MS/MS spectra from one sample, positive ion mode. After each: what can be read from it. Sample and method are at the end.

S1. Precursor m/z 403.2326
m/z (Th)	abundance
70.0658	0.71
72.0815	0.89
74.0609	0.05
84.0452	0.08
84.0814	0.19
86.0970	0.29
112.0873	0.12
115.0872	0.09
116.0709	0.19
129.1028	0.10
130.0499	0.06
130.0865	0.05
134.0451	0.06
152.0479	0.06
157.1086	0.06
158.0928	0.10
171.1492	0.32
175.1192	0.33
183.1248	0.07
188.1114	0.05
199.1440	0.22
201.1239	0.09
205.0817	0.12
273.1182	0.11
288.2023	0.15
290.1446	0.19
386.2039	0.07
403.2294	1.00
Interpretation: Small ions: 171.1492 C9H19N2O+, 129.1028 C6H13N2O+, 116.0709 C5H10NO2+, 112.0873 C5H10N3+, 86.0970 C5H12N+, 84.0814 C5H10N+, 72.0815 C4H10N+, 70.0658 C4H8N+. Commonly read as 86.0970 (leucine or isoleucine immonium), 84.0814 (lysine or pipecolate immonium), 70.0658 (proline immonium), though other structures fit. Candidate ion formulas, none certain: C21H31N4O4+ (80% of fragment height). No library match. Elutes at 2.9 min.

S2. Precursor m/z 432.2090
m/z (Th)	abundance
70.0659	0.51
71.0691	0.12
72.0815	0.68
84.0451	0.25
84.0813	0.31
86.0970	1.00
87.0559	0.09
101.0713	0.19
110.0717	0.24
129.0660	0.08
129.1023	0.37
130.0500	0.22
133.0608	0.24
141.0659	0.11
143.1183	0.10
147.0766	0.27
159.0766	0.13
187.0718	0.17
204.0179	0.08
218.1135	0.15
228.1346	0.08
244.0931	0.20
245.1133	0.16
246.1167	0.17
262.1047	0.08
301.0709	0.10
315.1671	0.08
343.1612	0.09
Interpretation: Small ions: 147.0766 C5H11N2O3+, 130.0500 C5H8NO3+, 129.1023 C6H13N2O+, 110.0717 C5H8N3+, 86.0970 C5H12N+, 84.0813 C5H10N+, 84.0451 C4H6NO+, 72.0815 C4H10N+. Commonly read as 110.0717 (histidine immonium), 86.0970 (leucine or isoleucine immonium), 84.0813 (lysine or pipecolate immonium), though other structures fit. Formula: undetermined. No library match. Elutes at 2.9 min.

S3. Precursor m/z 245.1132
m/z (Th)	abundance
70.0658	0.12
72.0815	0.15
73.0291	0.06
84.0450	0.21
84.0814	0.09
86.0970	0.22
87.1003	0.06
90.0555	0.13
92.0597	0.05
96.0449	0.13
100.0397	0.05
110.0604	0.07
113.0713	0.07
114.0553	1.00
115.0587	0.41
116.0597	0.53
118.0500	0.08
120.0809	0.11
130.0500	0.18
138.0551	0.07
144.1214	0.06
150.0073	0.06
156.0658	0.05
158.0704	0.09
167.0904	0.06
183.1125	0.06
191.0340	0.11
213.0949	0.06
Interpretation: Ion C10H17N2O5+, likely [M+H]+ of C10H16N2O5; structure open. Likely class: Carboxylic acids and derivatives. Elutes at 2.9 min.

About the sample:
Organism or sample type: Streptomyces clavuligerus
MS platform: Q Exactive
Extract: methanol
Genotype: nocE overexpression
Data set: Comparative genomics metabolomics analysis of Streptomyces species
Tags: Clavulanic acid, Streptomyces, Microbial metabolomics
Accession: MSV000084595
